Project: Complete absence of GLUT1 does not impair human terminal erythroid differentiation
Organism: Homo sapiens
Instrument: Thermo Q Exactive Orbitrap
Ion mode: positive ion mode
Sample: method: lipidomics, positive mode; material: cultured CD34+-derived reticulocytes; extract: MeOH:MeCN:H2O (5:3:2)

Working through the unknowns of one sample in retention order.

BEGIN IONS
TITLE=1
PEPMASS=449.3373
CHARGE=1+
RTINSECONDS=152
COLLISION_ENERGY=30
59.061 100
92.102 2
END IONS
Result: Ion formula probably C26H45N2O4+. (p = 0.65)

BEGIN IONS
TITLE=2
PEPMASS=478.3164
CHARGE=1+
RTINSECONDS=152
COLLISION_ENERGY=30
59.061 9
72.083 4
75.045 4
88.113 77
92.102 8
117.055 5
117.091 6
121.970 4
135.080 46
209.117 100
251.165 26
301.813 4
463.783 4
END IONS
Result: Ion formula probably C27H44NO6+. Class: Benzene and substituted derivatives. (p = 0.81) The spectrum may be mixed.

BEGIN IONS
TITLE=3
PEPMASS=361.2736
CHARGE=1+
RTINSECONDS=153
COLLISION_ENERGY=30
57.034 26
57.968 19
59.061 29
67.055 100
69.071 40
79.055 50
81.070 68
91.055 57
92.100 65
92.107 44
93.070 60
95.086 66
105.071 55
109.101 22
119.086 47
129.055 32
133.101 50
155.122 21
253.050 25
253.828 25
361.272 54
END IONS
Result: By mass alone: 133.101 C10H13+, 105.071 C8H9+, 95.086 C7H11+, 93.070 C7H9+, 91.055 C7H7+, 81.070 C6H9+, 79.055 C6H7+, 67.055 C5H7+. Often a marker: 91.055 (benzyl or tropylium); isomers are possible. Ranked ion formulas (unconfirmed): C23H37O3+ 0.79. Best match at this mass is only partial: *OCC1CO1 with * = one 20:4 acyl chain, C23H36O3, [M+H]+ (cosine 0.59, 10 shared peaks).

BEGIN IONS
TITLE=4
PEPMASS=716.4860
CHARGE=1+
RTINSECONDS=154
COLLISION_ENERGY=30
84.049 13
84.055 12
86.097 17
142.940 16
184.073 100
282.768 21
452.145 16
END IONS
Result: Ion formula probably C38H71NO9P+. (p = 0.59)

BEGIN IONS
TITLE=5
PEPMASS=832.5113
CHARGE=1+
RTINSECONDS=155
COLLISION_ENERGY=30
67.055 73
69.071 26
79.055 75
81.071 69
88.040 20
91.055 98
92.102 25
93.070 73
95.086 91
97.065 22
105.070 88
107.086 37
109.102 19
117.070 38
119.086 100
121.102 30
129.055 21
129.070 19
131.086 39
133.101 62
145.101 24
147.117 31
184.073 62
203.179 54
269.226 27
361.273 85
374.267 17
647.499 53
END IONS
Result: Likely the lipid PS 40:8 (C46H74NO10P, [M+H]+). (p = 0.74)

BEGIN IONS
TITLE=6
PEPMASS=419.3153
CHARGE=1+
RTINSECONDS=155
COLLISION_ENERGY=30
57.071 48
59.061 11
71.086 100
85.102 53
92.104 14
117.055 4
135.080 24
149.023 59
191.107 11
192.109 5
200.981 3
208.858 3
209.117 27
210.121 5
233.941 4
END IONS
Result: Ion C26H43O4+, likely [M+H]+ of C26H42O4; structure open. (p = 0.95).
Structure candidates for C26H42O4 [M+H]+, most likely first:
  Diisononyl phthalate, CC(C)CCCCCCOC(=O)c1ccccc1C(=O)OCCCCCCC(C)C: 30%
  Bis(3,5,5-trimethylhexyl) phthalate, CC(CCOC(=O)c1ccccc1C(=O)OCCC(C)CC(C)(C)C)CC(C)(C)C: 8%
  Maxacalcitol, C=C1C(=CC=C2CCCC3(C)C2CCC3C(C)OCCC(C)(C)O)CC(O)CC1O: 6%
  bis(2,4-dimethylheptyl) benzene-1,2-dicarboxylate, CCCC(C)CC(C)COC(=O)c1ccccc1C(=O)OCC(C)CC(C)CCC: 4%
  CC(C)CCCCCCCOC(=O)c1ccccc1C(=O)OCCCCCC(C)C: 3%
  not listed: 49%

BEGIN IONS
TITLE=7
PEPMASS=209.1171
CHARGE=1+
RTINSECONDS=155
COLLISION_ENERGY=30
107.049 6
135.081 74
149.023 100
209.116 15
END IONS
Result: Composition C12H17O3+; not identified further. May be an in-source fragment. The spectrum may be mixed.

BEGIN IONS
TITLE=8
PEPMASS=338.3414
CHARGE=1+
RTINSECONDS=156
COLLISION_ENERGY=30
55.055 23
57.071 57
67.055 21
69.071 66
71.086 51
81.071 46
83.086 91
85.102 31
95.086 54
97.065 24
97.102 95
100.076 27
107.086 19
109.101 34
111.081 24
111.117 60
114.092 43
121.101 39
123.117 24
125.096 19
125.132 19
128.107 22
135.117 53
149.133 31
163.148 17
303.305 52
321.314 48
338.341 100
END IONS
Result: Precursor loses H2O + NH3 to 303.305. Tentatively the lipid FA 22:1 amide (C22H43NO, [M+H]+). (p = 0.58)

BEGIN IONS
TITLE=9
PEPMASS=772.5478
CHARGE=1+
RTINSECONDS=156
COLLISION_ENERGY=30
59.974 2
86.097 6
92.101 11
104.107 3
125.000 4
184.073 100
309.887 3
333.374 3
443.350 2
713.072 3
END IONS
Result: Likely the lipid PC 34:3;O (C42H78NO9P, [M+H]+). (p = 0.85)

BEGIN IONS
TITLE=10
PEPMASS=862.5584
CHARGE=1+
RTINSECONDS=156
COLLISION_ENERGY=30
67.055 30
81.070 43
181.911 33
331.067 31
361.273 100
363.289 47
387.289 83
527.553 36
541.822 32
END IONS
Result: Composition C48H81NO10P+; not identified further.

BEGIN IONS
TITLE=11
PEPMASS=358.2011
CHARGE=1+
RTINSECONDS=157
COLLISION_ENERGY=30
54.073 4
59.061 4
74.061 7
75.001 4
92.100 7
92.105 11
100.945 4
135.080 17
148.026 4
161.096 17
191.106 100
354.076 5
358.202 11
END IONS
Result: Tentatively Bisphenol A diglycidyl ether, CC(C)(c1ccc(OCC2CO2)cc1)c1ccc(OCC2CO2)cc1 (C21H24O4, [M+NH4]+). A better scan would help confirm this. (p = 0.67).
Structure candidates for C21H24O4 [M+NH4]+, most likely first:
  Bisphenol A diglycidyl ether, CC(C)(c1ccc(OCC2CO2)cc1)c1ccc(OCC2CO2)cc1: 67%
  CC(C)(c1ccc(OCC2CO2)cc1)c1ccc(OC2COC2)cc1: 5%
  CC(C)(c1ccc(OCC2CO2)cc1)c1ccc(OC2CCO2)cc1: 3%
  CC1(Oc2ccc(C(C)(C)c3ccc(OC4(C)CO4)cc3)cc2)CO1: 3%
  not listed: 22%

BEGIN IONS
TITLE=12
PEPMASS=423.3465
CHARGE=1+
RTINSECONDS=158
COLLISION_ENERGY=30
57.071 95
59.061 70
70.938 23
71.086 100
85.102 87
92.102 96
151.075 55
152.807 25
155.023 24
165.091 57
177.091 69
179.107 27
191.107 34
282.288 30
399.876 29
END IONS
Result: By mass alone: 85.102 C6H13+, 71.086 C5H11+.

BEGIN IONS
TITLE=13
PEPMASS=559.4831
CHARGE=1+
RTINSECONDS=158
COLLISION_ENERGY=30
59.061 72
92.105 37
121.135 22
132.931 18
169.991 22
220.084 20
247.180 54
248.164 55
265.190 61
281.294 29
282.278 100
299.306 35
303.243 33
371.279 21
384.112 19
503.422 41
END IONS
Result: Precursor loses C4H8 to 503.422. By mass alone: 59.061 C2H7N2+.

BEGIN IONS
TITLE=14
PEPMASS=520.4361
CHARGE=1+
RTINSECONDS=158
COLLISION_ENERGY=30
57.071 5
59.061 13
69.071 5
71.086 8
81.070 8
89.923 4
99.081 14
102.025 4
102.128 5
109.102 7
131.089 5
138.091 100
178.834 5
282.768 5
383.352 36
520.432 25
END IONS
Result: By mass alone: 109.102 C8H13+, 102.128 C6H16N+, 99.081 C6H11O+, 81.070 C6H9+, 71.086 C5H11+, 69.071 C5H9+.

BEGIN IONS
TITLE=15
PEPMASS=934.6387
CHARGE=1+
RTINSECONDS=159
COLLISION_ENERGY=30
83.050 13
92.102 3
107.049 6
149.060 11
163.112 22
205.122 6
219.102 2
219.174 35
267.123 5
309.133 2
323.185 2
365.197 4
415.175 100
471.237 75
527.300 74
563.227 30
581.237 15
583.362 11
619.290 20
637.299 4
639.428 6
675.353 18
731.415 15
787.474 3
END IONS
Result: Ion formula probably C56H88NO10+.

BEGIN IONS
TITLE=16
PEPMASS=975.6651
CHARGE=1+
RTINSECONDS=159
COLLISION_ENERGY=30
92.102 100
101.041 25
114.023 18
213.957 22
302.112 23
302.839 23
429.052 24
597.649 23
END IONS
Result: Ion formula probably C58H91N2O10+. This ion alone may not settle the call. Some main peaks are unassigned, so the spectrum may be mixed.

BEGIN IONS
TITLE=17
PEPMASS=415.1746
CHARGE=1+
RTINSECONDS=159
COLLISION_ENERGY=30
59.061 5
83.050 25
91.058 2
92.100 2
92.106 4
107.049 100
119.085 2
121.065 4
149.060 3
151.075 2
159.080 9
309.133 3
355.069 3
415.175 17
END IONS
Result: By mass alone: 107.049 C7H7O+, 83.050 C5H7O+.

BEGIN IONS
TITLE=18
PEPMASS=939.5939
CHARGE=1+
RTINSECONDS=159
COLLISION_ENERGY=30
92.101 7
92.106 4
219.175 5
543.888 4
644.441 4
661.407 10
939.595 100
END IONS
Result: Ion formula probably C56H84NaO10+. This ion alone may not settle the call.

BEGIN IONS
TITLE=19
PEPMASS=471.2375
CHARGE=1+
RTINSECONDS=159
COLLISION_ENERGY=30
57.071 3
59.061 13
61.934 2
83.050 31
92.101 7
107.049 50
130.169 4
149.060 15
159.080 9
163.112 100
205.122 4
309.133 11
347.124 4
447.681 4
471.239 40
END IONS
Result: Ion C27H35O7+, likely [M+H]+ of C27H34O7; structure open. A better scan would help confirm this. (p = 0.71).
Structure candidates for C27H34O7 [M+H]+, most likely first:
  CC(C)(C)c1cc(CCC(=O)OCC2(COC(=O)CCc3ccc(O)cc3)COC2)ccc1O (in silico): 16%
  not listed: 84%
